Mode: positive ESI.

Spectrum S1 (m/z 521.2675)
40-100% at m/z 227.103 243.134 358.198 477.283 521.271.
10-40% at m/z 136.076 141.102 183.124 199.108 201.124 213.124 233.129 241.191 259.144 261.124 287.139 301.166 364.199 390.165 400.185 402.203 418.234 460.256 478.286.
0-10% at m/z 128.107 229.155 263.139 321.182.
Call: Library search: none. No formula scored well. Low-mass fragments fit 141.102 C7H13N2O+, 136.076 C8H10NO+, 128.107 C7H14NO+. Possible markers: 136.076 (tyrosine immonium). It comes off at 2.8 min.

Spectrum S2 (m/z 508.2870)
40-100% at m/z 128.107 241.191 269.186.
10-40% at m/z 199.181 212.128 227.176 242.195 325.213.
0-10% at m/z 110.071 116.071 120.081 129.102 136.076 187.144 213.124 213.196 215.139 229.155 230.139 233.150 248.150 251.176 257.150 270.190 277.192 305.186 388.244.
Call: Best ion formula, uncertain: C22H42N3O10+. Another ion of the same compound would help confirm this. (p = 0.57). It comes off at 2.8 min.

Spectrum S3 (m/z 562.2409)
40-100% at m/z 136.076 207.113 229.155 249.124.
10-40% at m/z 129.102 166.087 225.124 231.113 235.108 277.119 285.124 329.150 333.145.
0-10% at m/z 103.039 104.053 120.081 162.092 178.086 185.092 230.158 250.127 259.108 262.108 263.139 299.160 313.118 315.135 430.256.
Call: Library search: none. No formula scored well. Low-mass fragments fit 166.087 C9H12NO2+, 136.076 C8H10NO+, 103.039 C4H7O3+. Possible markers: 136.076 (tyrosine immonium). It comes off at 2.8 min.

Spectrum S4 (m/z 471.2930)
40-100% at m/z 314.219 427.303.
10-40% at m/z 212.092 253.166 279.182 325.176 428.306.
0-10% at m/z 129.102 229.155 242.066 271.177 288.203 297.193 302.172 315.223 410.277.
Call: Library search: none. No formula scored well. Precursor loses CO2 to 427.303. It comes off at 2.8 min.

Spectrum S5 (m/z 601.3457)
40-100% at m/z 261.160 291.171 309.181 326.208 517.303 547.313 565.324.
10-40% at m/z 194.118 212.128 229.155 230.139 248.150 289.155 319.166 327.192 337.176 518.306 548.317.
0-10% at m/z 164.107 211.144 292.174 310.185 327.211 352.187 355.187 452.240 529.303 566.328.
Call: C28H49N4O10+; most likely C28H48N4O10 as [M+H]+. No structure assigned. (p = 0.72). It comes off at 2.8 min.

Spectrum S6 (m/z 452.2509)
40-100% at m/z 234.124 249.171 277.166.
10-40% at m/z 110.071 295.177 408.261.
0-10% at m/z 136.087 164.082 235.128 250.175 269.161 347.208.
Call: Best ion formula, uncertain: C21H34N5O6+. (p = 0.60). It comes off at 2.8 min.

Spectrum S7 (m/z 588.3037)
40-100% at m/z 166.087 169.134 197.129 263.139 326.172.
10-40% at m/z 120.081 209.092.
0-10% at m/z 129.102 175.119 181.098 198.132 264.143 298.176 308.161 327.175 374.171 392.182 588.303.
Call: Likely CC(C)C(NC(=O)C1CCCN1)C(=O)NC(CCC(=O)O)C(=O)N1CCCC1C(=O)NC(Cc1ccccc1)C(=O)O or a close isomer (C29H41N5O8, [M+H]+). (p = 0.80). It comes off at 2.8 min.
Structure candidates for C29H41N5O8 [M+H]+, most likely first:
CC(C)C(NC(=O)C1CCCN1)C(=O)NC(CCC(=O)O)C(=O)N1CCCC1C(=O)NC(Cc1ccccc1)C(=O)O, p=0.80
none of these, p=0.20

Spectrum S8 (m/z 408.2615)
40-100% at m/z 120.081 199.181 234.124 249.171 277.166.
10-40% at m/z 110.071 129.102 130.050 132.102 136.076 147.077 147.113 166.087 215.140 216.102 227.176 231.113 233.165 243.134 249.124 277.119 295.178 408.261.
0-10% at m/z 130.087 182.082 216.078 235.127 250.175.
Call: C20H34N5O4+; most likely C20H33N5O4 as [M+H]+. No structure assigned. This scan alone may not settle the call. (p = 0.79). It comes off at 2.8 min.

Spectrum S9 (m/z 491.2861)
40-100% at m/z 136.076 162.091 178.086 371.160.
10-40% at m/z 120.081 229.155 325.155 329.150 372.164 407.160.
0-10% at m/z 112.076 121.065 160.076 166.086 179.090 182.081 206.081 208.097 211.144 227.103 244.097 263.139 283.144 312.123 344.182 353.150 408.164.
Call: C25H39N4O6+; most likely C25H38N4O6 as [M+H]+. No structure assigned. This scan alone may not settle the call. (p = 0.91). It comes off at 2.8 min.
Structure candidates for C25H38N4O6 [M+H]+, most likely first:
tyrosyl-l-valyl-l-prolyl-l-leucine, CC(C)CC(NC(=O)C1CCCN1C(=O)C(NC(=O)C(N)Cc1ccc(O)cc1)C(C)C)C(=O)O, p=0.42
CCC(C)C(NC(=O)C1CCCN1C(=O)C(NC(=O)C(N)Cc1ccc(O)cc1)C(C)C)C(=O)O (in silico), p=0.08
none of these, p=0.50

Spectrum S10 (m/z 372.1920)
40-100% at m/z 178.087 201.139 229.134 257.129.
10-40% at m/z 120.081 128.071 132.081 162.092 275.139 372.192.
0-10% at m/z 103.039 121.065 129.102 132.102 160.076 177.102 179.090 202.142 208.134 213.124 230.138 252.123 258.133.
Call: C20H26N3O4+; most likely C20H25N3O4 as [M+H]+. No structure assigned. This scan alone may not settle the call. (p = 0.84). It comes off at 2.9 min.

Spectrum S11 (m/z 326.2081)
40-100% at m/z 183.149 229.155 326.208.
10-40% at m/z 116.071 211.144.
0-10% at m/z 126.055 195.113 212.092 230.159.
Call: [M+H]+ of C16H27N3O4; a weak lead is Pro-Pro-Ile, CCC(C)C(NC(=O)C1CCCN1C(=O)C1CCCN1)C(=O)O or something close to it. (p = 0.51). It comes off at 2.9 min.
Structure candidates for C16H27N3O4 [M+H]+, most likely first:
Pro-Ile-Pro, CCC(C)C(NC(=O)C1CCCN1)C(=O)N1CCCC1C(=O)O, p=0.20
Pro-Pro-Ile, CCC(C)C(NC(=O)C1CCCN1C(=O)C1CCCN1)C(=O)O, p=0.11
Pro-Leu-Pro, CC(C)CC(NC(=O)C1CCCN1)C(=O)N1CCCC1C(=O)O, p=0.08
Pro-Pro-Leu, CC(C)CC(NC(=O)C1CCCN1C(=O)C1CCCN1)C(=O)O, p=0.05
none of these, p=0.56

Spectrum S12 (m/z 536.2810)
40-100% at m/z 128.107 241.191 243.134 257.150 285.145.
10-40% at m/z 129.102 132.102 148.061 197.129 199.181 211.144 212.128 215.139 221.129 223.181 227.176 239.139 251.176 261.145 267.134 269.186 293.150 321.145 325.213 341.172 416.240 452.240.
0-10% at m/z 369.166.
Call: Best ion formula, uncertain: C23H42N3O11+. This scan alone may not settle the call. (p = 0.70). It comes off at 2.9 min.

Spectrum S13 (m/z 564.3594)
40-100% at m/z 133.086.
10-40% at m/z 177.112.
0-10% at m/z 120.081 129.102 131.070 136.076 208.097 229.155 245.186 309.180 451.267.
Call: Likely dodecaethylene glycol, OCCOCCOCCOCCOCCOCCOCCOCCOCCOCCOCCOCCO (C24H50O13, [M+NH4]+). (p = 0.86). It comes off at 2.9 min.
Structure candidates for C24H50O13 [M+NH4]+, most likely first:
dodecaethylene glycol, OCCOCCOCCOCCOCCOCCOCCOCCOCCOCCOCCOCCO, p=0.86
none of these, p=0.14

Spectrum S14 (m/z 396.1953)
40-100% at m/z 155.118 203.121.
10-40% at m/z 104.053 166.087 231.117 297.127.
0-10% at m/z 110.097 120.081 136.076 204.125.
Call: Likely Val-Met-Phe, CSCCC(NC(=O)C(N)C(C)C)C(=O)NC(Cc1ccccc1)C(=O)O or a close isomer (C19H29N3O4S, [M+H]+). (p = 0.72). It comes off at 2.9 min.
Structure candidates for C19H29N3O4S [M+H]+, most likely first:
Val-Met-Phe, CSCCC(NC(=O)C(N)C(C)C)C(=O)NC(Cc1ccccc1)C(=O)O, p=0.72
Met-Val-Phe, CSCCC(N)C(=O)NC(C(=O)NC(Cc1ccccc1)C(=O)O)C(C)C, p=0.04
none of these, p=0.24

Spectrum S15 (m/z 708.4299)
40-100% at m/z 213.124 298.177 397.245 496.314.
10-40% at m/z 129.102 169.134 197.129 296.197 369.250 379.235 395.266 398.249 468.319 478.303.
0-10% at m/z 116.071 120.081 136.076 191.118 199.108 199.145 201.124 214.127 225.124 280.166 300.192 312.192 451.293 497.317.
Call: Likely CC(C)C(NC(=O)C(NC(=O)C1CCCN1C(=O)C(N)C(C)O)C(C)C)C(=O)NC(C(=O)N1CCCC1C(=O)N1CCCC1C(=O)O)C(C)C or a close isomer (C34H57N7O9, [M+H]+). Likely class: Polypeptides. (p = 0.79). It comes off at 2.9 min.
Structure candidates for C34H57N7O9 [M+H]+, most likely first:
CC(C)C(NC(=O)C(NC(=O)C1CCCN1C(=O)C(N)C(C)O)C(C)C)C(=O)NC(C(=O)N1CCCC1C(=O)N1CCCC1C(=O)O)C(C)C, p=0.79
none of these, p=0.21

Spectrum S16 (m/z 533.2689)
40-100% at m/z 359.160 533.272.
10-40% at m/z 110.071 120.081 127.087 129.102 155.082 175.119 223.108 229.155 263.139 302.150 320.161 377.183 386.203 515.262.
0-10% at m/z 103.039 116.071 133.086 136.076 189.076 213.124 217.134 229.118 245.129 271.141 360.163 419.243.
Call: C25H37N6O7+; most likely C25H36N6O7 as [M+H]+. No structure assigned. (p = 0.88). It comes off at 2.9 min.

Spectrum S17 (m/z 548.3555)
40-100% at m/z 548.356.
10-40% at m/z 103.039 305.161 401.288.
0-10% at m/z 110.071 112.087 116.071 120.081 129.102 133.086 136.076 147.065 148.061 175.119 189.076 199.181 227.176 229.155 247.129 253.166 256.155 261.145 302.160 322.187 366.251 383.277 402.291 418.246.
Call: C27H46N7O5+; most likely C27H45N7O5 as [M+H]+. No structure assigned. (p = 0.72). It comes off at 2.9 min.

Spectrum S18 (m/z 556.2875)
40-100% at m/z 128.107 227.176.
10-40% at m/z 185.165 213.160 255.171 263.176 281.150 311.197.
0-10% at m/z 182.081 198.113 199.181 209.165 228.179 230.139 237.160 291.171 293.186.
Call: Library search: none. Tentative formulas, best first: C26H42N3O10+ (94% of fragment height). Low-mass fragments fit 128.107 C7H14NO+. It comes off at 2.9 min.

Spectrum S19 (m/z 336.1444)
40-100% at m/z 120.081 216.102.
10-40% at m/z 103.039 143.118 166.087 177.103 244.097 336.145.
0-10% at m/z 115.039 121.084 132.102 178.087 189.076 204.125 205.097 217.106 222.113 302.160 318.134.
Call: Best ion formula, uncertain: C17H22NO6+. This scan alone may not settle the call. (p = 0.89). It comes off at 2.9 min.

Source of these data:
Sample origin: Mitsuaria sp. PDC51
Instrument: Q Exactive
Strain: Mitsuaria sp. PDC51
Extract: methanol-water (1:1)
Medium: R2A
Method: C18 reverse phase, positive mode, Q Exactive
Material: culture supernatant
Data set: Populus trees 153 microbial isolates
Keywords: Populus tree, Plant-microbiome
